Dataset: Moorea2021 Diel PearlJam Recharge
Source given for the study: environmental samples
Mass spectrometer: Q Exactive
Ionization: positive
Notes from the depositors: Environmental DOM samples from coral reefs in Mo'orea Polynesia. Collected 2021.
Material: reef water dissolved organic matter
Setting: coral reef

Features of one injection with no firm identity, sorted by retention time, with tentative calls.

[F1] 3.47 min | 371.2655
1. 100.0758 [6] C5H10NO+
2. 100.1122 [13] C6H14N+
3. 111.0441 [10] C6H7O2+
4. 128.0707 [17] C6H10NO2+
5. 140.0707 [6] C7H10NO2+
6. 182.1541 [21] C11H20NO+
7. 209.1651 [9] C12H21N2O+
8. 210.1491 [100] C12H20NO2+
9. 227.1756 [25] C12H23N2O2+
10. 228.1600 [6] C12H22NO3+
11. 244.2022 [20] C12H26N3O2+
12. 336.1125 [3]
13. 336.2279 [9] C18H30N3O3+
14. 337.2126 [36]
15. 353.2545 [4]
16. 354.2391 [40] C18H32N3O4+
17. 371.2657 [27] precursor
Likely N'-[6-[(6-amino-6-oxohexanoyl)amino]hexyl]hexanediamide, NC(=O)CCCCC(=O)NCCCCCCNC(=O)CCCCC(N)=O (C18H34N4O4, [M+H]+). Estimated probability 0.76.
Chance of each structure for C18H34N4O4 [M+H]+: N'-[6-[(6-amino-6-oxohexanoyl)amino]hexyl]hexanediamide, NC(=O)CCCCC(=O)NCCCCCCNC(=O)CCCCC(N)=O 0.76; none of these 0.24

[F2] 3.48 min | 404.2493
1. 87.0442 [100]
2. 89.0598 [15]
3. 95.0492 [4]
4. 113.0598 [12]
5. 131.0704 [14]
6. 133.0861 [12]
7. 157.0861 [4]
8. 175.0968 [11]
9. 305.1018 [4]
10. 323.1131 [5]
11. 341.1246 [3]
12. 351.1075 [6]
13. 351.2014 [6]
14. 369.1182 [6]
By mass alone: 133.0861 C6H13O3+, 131.0704 C6H11O3+, 113.0598 C6H9O2+, 89.0598 C4H9O2+, 87.0442 C4H7O2+. Often a marker: 89.0598 (polyethylene glycol unit); isomers are possible.

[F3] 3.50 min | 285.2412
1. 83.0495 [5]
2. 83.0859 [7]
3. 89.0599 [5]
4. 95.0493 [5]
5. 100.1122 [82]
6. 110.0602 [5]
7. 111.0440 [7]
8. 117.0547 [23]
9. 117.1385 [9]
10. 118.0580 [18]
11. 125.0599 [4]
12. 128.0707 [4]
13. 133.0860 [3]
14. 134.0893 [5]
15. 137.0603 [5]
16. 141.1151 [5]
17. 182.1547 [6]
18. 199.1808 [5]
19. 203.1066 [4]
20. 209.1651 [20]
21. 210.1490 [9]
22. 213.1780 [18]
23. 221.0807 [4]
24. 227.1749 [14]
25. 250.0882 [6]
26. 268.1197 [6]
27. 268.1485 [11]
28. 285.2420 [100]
By mass alone: 117.0547 C5H9O3+, 89.0599 C4H9O2+, 83.0859 C6H11+, 83.0495 C5H7O+.

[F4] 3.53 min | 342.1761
1. 87.0442 [27] C4H7O2+
2. 89.0598 [7] C4H9O2+
3. 99.0441 [100] C5H7O2+
4. 103.0391 [11] C4H7O3+
5. 103.0755 [20] C5H11O2+
6. 117.0547 [39] C5H9O3+
7. 119.0704 [3]
8. 131.0705 [6] C6H11O3+
9. 133.0861 [3]
10. 161.0810 [16] C7H13O4+
11. 163.0965 [4]
12. 203.0914 [5]
13. 205.1071 [15] C9H17O5+
14. 249.1337 [11] C11H21O6+
15. 261.1339 [13] C12H21O6+
16. 279.1444 [42] C12H23O7+
17. 307.1199 [5]
18. 325.1454 [4]
C13H28NO9+; most likely C13H24O9 as [M+NH4]+. No structure assigned. Estimated probability 0.82.

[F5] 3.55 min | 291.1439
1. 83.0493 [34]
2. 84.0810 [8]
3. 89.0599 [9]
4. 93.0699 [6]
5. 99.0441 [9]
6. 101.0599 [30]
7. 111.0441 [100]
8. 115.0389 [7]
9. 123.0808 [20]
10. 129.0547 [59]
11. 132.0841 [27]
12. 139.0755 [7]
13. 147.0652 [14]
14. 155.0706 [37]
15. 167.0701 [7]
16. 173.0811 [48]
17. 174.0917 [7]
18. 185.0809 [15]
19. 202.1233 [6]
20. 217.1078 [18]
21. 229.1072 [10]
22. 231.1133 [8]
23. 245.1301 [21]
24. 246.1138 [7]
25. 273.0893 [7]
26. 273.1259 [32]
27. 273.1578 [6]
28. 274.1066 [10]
Ranked ion formulas (unconfirmed): C13H23O7+, score 0.64. If right, neutral C13H22O7, [M+H]+. Under C13H23O7+: fragment formulas: 229.1072 C11H17O5+, 217.1078 C10H17O5+, 185.0809 C9H13O4+, 173.0811 C8H13O4+, 155.0706 C8H11O3+, 147.0652 C6H11O4+, 139.0755 C8H11O2+, 129.0547 C6H9O3+, 123.0808 C8H11O+, 115.0389 C5H7O3+, 111.0441 C6H7O2+, 101.0599 C5H9O2+, 99.0441 C5H7O2+, 93.0699 C7H9+, 89.0599 C4H9O2+, 83.0493 C5H7O+.

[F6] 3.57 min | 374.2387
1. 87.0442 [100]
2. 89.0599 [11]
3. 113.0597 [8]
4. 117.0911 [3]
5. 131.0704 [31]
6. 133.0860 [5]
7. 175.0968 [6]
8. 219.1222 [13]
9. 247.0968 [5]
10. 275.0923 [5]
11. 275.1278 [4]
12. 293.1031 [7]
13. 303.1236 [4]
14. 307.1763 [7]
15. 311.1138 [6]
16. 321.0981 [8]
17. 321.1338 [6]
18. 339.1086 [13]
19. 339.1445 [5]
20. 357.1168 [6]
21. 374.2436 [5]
By mass alone: 133.0860 C6H13O3+, 131.0704 C6H11O3+, 113.0597 C6H9O2+, 89.0599 C4H9O2+, 87.0442 C4H7O2+.

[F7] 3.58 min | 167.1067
1. 79.0545 [10] C6H7+
2. 81.0701 [11] C6H9+
3. 84.9599 [100]
4. 85.0650 [14] C5H9O+
5. 91.0543 [6] C7H7+
6. 93.0699 [9] C7H9+
7. 95.0856 [5] C7H11+
8. 97.0650 [5] C6H9O+
9. 97.1013 [5] C7H13+
10. 102.9703 [26]
11. 107.0856 [27] C8H11+
12. 109.0649 [39] C7H9O+
13. 120.9809 [12]
14. 121.0649 [3]
15. 121.1012 [12] C9H13+
16. 123.0805 [7] C8H11O+
17. 125.0600 [9] C7H9O2+
18. 125.0962 [13] C8H13O+
19. 125.9864 [3]
20. 131.0856 [10] C10H11+
21. 143.9968 [7]
22. 149.0963 [15] C10H13O+
23. 167.1066 [21] precursor
C10H15O2+; most likely C10H14O2 as [M+H]+. No structure assigned. Estimated probability 0.85.

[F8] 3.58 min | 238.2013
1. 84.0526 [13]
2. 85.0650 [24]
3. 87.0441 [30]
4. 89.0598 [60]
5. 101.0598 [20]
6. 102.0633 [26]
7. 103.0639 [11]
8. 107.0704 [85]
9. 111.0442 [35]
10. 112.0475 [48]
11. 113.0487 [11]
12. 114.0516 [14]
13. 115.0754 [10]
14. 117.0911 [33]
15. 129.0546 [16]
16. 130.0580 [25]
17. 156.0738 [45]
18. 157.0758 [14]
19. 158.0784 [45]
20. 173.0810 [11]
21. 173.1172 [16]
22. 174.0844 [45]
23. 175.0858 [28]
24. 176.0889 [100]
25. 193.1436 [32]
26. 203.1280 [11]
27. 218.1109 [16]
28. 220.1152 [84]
C11H28NO4+; most likely C11H24O4 as [M+NH4]+. No structure assigned. Much of the strong signal is not assigned to this ion.

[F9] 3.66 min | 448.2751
1. 87.0442 [100] C4H7O2+
2. 89.0598 [21] C4H9O2+
3. 95.0492 [5] C6H7O+
4. 113.0598 [15] C6H9O2+
5. 131.0704 [17] C6H11O3+
6. 133.0860 [12] C6H13O3+
7. 157.0863 [3]
8. 175.0967 [5] C8H15O4+
9. 177.1124 [4]
10. 219.1229 [5] C10H19O5+
11. 395.2264 [5]
Tentative composition C18H42NO11+. Estimated probability 0.66.

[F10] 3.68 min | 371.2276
1. 87.0441 [4] C4H7O2+
2. 89.0598 [100] C4H9O2+
3. 133.0860 [58] C6H13O3+
4. 177.1129 [12] C8H17O4+
5. 289.1071 [3]
6. 307.1182 [3]
7. 308.1130 [4]
8. 336.1129 [5]
9. 336.1498 [3]
10. 353.1302 [4]
11. 354.1230 [4]
12. 371.2289 [4] precursor
[M+H]+ of C16H34O9; best candidate, uncertain: Octaethylene glycol, OCCOCCOCCOCCOCCOCCOCCOCCO. Estimated probability 0.64.
Chance of each structure for C16H34O9 [M+H]+: Octaethylene glycol, OCCOCCOCCOCCOCCOCCOCCOCCO 0.64; none of these 0.36

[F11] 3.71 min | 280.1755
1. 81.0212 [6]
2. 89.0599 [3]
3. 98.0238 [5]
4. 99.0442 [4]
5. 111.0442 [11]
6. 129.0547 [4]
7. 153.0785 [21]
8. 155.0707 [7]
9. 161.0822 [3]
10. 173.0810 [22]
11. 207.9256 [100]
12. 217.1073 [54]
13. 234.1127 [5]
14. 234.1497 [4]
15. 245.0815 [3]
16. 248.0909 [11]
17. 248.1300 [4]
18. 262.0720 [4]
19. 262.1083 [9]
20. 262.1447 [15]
The ion is C12H26NO6+. This scan alone may not settle the call.

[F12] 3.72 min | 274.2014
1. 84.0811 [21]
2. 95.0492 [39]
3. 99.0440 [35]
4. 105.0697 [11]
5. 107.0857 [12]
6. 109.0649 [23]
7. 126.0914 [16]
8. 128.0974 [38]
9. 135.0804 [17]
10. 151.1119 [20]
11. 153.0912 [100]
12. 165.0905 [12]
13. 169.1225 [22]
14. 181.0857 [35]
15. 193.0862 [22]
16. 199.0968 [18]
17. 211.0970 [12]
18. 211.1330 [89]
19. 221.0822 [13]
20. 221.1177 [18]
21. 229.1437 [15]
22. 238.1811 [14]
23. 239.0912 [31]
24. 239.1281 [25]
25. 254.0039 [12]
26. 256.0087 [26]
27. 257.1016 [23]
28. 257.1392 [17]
The ion is C14H28NO4+. This scan alone may not settle the call.

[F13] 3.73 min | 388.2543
1. 87.0443 [6] C4H7O2+
2. 89.0599 [100] C4H9O2+
3. 99.0442 [9] C5H7O2+
4. 133.0861 [68] C6H13O3+
5. 177.1124 [18] C8H17O4+
6. 283.1758 [3]
7. 289.1068 [4]
8. 307.1178 [5]
9. 327.2019 [4]
10. 335.1129 [5]
11. 353.1237 [7]
12. 371.2280 [28] C16H35O9+
Likely Octaethylene glycol, OCCOCCOCCOCCOCCOCCOCCOCCO (C16H34O9, [M+NH4]+). Class: Organooxygen compounds. Estimated probability 0.88.
Chance of each structure for C16H34O9 [M+NH4]+: Octaethylene glycol, OCCOCCOCCOCCOCCOCCOCCOCCO 0.88; none of these 0.12

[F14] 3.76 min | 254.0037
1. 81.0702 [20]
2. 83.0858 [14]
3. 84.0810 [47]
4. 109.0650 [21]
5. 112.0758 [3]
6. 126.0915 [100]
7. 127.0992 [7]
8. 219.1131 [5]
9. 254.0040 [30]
Not annotated.

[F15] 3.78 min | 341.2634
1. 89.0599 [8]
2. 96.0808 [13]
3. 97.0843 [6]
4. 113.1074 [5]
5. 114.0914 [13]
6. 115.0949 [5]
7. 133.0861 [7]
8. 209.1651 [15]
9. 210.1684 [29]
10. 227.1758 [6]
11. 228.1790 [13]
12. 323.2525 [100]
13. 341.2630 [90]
Tentative composition C18H34N3O3+. What was isolated is the M+1 isotope of that ion.

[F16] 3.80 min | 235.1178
1. 83.0494 [12] C5H7O+
2. 86.0966 [8]
3. 89.0599 [6] C4H9O2+
4. 101.0598 [31] C5H9O2+
5. 107.0704 [4]
6. 111.0442 [52] C6H7O2+
7. 129.0547 [27] C6H9O3+
8. 147.0652 [8] C6H11O4+
9. 155.0704 [54] C8H11O3+
10. 173.0810 [100] C8H13O4+
11. 199.0965 [8] C10H15O4+
12. 217.1073 [58] C10H17O5+
[M+H]+ of C10H18O6; best candidate, uncertain: 6-[2-(2-hydroxyethoxy)ethoxy]-6-oxohexanoic acid, O=C(O)CCCCC(=O)OCCOCCO. Estimated probability 0.53.
Chance of each structure for C10H18O6 [M+H]+: 6-[2-(2-hydroxyethoxy)ethoxy]-6-oxohexanoic acid, O=C(O)CCCCC(=O)OCCOCCO 0.53; bis(2-hydroxyethyl) hexanedioate, O=C(CCCCC(=O)OCCO)OCCO 0.18; none of these 0.29

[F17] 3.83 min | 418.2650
1. 87.0443 [100] C4H7O2+
2. 89.0599 [16] C4H9O2+
3. 95.0493 [4] C6H7O+
4. 103.0391 [5] C4H7O3+
5. 113.0596 [12] C6H9O2+
6. 117.0912 [3]
7. 131.0704 [16] C6H11O3+
8. 133.0859 [11] C6H13O3+
9. 157.0862 [4] C8H13O3+
10. 175.0968 [12] C8H15O4+
11. 277.1087 [3]
12. 291.1233 [4]
13. 301.1078 [4]
14. 319.1187 [8]
15. 337.0928 [4]
16. 337.1292 [7]
17. 347.1131 [5]
18. 351.2027 [6] C16H31O8+
19. 365.1246 [10]
20. 383.1343 [12]
C17H40NO10+; most likely C17H36O10 as [M+NH4]+. No structure assigned. Estimated probability 0.79.

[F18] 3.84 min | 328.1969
1. 89.0598 [25] C4H9O2+
2. 117.0546 [100] C5H9O3+
3. 133.0859 [16] C6H13O3+
4. 161.0809 [8] C7H13O4+
5. 177.1122 [5] C8H17O4+
6. 311.1702 [18] C13H27O8+
Likely COC(=O)COCCOCCOCCOCCOCCO (C13H26O8, [M+NH4]+). Class: Carboxylic acids and derivatives. Estimated probability 0.73.
Chance of each structure for C13H26O8 [M+NH4]+: COC(=O)COCCOCCOCCOCCOCCO 0.73; none of these 0.27

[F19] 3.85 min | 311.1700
1. 87.0442 [4]
2. 89.0598 [29] C4H9O2+
3. 103.0391 [3]
4. 117.0547 [100] C5H9O3+
5. 133.0860 [14] C6H13O3+
6. 161.0811 [5] C7H13O4+
7. 293.1476 [4]
8. 294.1319 [8]
Tentatively COC(=O)COCCOCCOCCOCCOCCO or a related isomer (C13H26O8, [M+H]+). Estimated probability 0.51.
Chance of each structure for C13H26O8 [M+H]+: COC(=O)COCCOCCOCCOCCOCCO 0.21; none of these 0.79
